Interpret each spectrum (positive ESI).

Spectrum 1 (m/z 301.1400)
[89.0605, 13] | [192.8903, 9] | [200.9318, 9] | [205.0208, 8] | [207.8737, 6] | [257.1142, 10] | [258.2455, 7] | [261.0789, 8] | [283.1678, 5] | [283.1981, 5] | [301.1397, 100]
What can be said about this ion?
Tentative composition C16H22NaO4+. A better scan would help confirm this. Retention 8.1 min.

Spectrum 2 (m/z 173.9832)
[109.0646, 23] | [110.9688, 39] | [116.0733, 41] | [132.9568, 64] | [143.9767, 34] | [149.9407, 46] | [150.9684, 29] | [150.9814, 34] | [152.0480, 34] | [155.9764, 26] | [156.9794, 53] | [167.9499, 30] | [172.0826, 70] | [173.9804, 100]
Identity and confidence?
Likely inorganic or metal-containing ion. A better scan would help confirm this. Retention 3.9 min.

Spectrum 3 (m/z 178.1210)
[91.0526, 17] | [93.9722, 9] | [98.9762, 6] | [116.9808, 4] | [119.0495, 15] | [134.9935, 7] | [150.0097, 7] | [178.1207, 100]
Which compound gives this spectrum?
Tentative composition C11H16NO+. A better scan would help confirm this. Retention 3.4 min.

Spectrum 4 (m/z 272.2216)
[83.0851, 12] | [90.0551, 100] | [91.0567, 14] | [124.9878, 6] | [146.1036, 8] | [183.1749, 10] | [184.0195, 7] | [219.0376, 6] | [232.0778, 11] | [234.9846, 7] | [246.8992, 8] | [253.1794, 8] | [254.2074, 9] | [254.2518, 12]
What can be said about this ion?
Candidate ion formulas, none certain: C15H30NO3+ 0.65. The first would be C15H29NO3 as [M+H]+. If C15H30NO3+: peaks explained: 183.1749 C12H23O+, 90.0551 C3H8NO2+, 83.0851 C6H11+. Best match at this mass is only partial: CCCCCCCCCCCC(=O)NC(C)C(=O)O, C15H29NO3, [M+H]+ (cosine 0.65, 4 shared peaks). Retention 7.2 min.

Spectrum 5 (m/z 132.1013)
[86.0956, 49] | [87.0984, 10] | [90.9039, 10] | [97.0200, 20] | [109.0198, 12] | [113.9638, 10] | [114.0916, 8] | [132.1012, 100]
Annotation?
C6H14NO2+; most likely C6H13NO2 as [M+H]+. No structure assigned. Retention 7.1 min.

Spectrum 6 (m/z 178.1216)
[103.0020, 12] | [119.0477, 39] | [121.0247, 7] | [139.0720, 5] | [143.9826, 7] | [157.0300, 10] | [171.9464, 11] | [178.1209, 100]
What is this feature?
Ion formula C11H16NO+; adduct and structure open. A better scan would help confirm this. Retention 6.3 min.

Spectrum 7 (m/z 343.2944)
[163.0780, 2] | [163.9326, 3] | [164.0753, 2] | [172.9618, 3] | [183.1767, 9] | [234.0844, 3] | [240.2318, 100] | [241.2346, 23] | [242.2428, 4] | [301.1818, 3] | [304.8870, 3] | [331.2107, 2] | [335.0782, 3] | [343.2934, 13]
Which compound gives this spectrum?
Ion formula C19H39N2O3+; adduct and structure open. A better scan would help confirm this. Retention 5.6 min.
Peak formulas, by exact mass: 343.2934 precursor; 240.2318 C15H30NO+

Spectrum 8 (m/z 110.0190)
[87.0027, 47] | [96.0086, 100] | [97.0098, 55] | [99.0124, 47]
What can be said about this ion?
Likely magnesium adduct ion: MgC2H7O2Na+. A better scan would help confirm this. Retention 4.3 min.

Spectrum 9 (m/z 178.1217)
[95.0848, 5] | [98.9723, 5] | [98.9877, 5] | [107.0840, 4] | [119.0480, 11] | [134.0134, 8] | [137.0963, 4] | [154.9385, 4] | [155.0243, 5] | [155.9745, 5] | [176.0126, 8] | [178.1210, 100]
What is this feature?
Tentative composition C11H16NO+. A better scan would help confirm this. Retention 4.7 min.

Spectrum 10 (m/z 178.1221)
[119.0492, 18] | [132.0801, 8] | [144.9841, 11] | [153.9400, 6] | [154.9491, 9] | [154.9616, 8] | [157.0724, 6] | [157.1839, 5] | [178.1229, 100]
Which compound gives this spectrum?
C11H16NO+; most likely C11H15NO as [M+H]+. No structure assigned. Retention 5.8 min.

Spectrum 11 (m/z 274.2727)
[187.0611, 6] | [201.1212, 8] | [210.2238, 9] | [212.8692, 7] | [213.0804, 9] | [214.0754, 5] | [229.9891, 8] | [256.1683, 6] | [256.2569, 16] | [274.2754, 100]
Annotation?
Tentative composition C16H36NO2+. A better scan would help confirm this. Retention 5.6 min.

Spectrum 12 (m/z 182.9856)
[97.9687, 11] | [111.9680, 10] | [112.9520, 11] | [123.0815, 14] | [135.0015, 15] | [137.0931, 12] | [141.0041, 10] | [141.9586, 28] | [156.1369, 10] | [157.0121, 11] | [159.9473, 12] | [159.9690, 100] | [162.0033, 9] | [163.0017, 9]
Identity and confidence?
Likely inorganic or metal-containing ion. A better scan would help confirm this. Retention 3.7 min.

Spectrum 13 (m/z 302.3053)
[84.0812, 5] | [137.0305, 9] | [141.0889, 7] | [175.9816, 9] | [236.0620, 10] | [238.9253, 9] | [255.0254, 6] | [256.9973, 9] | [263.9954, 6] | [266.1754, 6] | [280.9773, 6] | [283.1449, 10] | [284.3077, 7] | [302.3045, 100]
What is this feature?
Tentative composition C18H40NO2+. Retention 6.6 min.

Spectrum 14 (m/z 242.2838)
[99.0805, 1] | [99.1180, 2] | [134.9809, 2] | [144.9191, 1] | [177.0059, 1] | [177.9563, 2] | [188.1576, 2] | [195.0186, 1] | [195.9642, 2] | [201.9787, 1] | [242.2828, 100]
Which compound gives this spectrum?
Ion formula C16H36N+; adduct and structure open. Retention 7.7 min.

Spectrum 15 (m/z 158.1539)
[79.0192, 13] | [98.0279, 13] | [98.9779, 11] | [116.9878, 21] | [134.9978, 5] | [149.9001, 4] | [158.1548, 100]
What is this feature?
Tentative composition C9H20NO+. Retention 5.0 min.

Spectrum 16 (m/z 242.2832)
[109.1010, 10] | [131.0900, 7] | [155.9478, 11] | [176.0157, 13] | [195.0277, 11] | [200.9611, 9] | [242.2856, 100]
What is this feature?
Tentative composition C16H36N+. A better scan would help confirm this. Retention 8.3 min.

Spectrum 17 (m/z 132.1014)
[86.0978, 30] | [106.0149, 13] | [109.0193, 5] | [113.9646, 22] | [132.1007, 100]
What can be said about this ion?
Ion formula C6H14NO2+; adduct and structure open. A better scan would help confirm this. Retention 7.6 min.

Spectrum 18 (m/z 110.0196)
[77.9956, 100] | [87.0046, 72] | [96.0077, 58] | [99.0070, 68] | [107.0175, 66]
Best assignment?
Likely magnesium adduct ion: MgC2H7O2Na+. A better scan would help confirm this. Retention 6.4 min.

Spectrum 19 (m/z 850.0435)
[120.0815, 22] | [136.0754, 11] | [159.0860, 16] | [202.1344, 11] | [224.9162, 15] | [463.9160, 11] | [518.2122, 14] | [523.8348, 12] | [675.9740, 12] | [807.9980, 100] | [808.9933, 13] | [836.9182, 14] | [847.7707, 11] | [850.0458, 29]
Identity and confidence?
Losses from the precursor: C3H6 to 807.9980. Retention 6.1 min.

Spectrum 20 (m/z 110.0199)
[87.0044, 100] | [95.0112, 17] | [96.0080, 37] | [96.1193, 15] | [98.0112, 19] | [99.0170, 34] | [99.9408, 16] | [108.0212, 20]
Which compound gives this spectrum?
Likely magnesium adduct ion: MgC2H7O2Na+. A better scan would help confirm this. Retention 7.1 min.

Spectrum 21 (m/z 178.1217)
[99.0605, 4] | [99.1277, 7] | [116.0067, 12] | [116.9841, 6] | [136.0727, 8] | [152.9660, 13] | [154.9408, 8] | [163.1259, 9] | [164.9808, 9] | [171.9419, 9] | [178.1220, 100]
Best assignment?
Tentative composition C11H16NO+. A better scan would help confirm this. Retention 3.8 min.

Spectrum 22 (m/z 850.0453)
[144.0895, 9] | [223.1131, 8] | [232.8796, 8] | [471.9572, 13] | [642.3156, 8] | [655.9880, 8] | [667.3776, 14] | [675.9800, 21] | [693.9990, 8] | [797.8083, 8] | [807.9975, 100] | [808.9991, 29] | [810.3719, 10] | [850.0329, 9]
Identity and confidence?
Losses from the precursor: C3H6 to 807.9975. Retention 4.5 min.

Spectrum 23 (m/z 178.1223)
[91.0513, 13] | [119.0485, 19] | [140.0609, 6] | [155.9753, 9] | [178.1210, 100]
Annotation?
Ion formula C11H16NO+; adduct and structure open. Retention 8.5 min.

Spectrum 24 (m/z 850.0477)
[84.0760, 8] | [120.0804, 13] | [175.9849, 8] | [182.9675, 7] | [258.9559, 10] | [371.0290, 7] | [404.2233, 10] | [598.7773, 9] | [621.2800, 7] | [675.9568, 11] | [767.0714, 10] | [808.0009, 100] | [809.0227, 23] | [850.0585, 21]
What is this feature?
Losses from the precursor: C3H6 to 808.0009. Retention 3.9 min.

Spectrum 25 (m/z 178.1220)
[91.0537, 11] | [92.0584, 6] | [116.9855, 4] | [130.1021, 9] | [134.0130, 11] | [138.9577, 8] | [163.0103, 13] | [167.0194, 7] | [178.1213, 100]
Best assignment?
Tentative composition C11H16NO+. A better scan would help confirm this. Retention 6.9 min.

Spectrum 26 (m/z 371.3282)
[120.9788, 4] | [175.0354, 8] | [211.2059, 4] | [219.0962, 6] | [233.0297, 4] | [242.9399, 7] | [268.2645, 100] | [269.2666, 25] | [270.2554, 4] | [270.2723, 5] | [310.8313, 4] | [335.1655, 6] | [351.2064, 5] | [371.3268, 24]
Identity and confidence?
Ion formula C21H43N2O3+; adduct and structure open. A better scan would help confirm this. Retention 6.5 min.
Peak formulas, by exact mass: 371.3268 precursor; 268.2645 C17H34NO+; 211.2059 C14H27O+

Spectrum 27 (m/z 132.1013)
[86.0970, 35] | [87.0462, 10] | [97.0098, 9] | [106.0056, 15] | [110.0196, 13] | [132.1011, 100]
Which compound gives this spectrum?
C6H14NO2+; most likely C6H13NO2 as [M+H]+. No structure assigned. Retention 8.7 min.

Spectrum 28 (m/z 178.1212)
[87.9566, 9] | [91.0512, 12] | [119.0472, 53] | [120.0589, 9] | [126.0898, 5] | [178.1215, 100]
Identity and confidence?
Tentative composition C11H16NO+. A better scan would help confirm this. Retention 5.3 min.

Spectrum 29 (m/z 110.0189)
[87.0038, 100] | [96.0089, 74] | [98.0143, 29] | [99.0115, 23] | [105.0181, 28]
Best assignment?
Likely magnesium adduct ion: MgC2H7O2Na+. A better scan would help confirm this. Retention 3.5 min.

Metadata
MS platform: maXis
Run type: blank
Study: CalTech murine model autism study
